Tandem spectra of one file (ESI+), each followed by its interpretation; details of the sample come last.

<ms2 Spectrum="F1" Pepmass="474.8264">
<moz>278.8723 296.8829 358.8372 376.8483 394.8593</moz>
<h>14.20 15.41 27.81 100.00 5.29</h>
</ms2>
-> Reads as inorganic or metal-containing ion. (p = 0.80). Eluted at 1153 s. Collision energy 22.5.

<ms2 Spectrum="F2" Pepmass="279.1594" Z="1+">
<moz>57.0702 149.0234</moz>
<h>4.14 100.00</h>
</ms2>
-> Ion C16H23O4+, likely [M+H]+ of C16H22O4; structure open. Likely class: Benzene and substituted derivatives. (p = 0.74). Eluted at 1164 s. Collision energy 22.5.
Candidates for C16H22O4 [M+H]+, with the chance of each: Dibutyl phthalate, CCCCOC(=O)c1ccccc1C(=O)OCCCC, p=0.44 | Diisobutyl phthalate, CC(C)COC(=O)c1ccccc1C(=O)OCC(C)C, p=0.08 | Butyl isobutyl phthalate, CCCCOC(=O)c1ccccc1C(=O)OCC(C)C, p=0.06 | Octyl hydrogen phthalate, CCCCCCCCOC(=O)c1ccccc1C(=O)O, p=0.04 | none of these, p=0.38

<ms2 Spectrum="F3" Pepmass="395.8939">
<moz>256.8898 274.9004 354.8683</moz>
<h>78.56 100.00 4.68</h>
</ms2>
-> Reads as inorganic or metal-containing ion. (p = 0.80). Eluted at 1163 s. Collision energy 22.5.

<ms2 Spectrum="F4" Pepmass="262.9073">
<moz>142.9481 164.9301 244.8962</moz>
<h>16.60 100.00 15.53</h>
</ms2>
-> Reads as inorganic or metal-containing ion. (p = 0.80). Eluted at 1169 s. Collision energy 22.5.

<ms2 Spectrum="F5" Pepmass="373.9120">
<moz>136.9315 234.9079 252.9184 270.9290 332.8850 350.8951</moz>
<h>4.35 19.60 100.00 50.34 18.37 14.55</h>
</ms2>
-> Reads as inorganic or metal-containing ion. (p = 0.80). Eluted at 1166 s. Collision energy 22.5.

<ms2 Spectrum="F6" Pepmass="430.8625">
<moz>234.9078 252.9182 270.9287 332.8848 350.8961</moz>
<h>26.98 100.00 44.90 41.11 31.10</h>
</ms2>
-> Reads as inorganic or metal-containing ion. (p = 0.80). Eluted at 1157 s. Collision energy 22.5.

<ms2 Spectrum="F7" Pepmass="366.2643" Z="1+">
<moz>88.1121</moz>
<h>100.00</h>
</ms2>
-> Tentative composition C21H36NO4+. (p = 0.86). Eluted at 1170 s. Collision energy 22.5.
Candidates for C21H32O4 [M+NH4]+, with the chance of each: CC(=O)C1(O)CCC2C3CCC4CC(O)CCC4(C)C3C(=O)CC21C, p=0.13 | none of these, p=0.87

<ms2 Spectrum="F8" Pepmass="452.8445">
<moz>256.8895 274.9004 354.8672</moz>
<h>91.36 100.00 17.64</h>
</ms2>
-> Reads as inorganic or metal-containing ion. (p = 0.80). Eluted at 1156 s. Collision energy 22.5.

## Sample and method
Sample origin: Homo sapiens
Mass spectrometer: Thermo Q Exactive Orbitrap
Material: HepG2 cells
Strain: HepG2
Treatment: desaturase inhibitor
Method: Reversed phase; Acquity CSH C18 (100 x 2.1mm, 1.7um)
Time: 24 h
Data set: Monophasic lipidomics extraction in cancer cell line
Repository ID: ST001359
